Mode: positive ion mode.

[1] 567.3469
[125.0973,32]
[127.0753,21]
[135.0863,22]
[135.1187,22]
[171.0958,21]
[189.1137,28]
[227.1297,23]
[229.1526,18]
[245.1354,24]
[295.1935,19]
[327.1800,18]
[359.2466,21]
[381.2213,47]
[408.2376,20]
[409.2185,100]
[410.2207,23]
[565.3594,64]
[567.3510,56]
Unassigned. Elutes at 5.0 min.

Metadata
Organism or sample type: Homo sapiens
Acquired on: maXis
Study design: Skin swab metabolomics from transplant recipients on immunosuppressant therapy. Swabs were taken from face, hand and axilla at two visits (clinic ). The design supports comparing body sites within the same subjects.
Side: Right
Time: lab visit
Material: hand skin swab
Treatment: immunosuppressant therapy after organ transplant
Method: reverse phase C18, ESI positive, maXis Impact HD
Extract: methanol 100%
Clinical group: transplant recipients, chronic illness
Study: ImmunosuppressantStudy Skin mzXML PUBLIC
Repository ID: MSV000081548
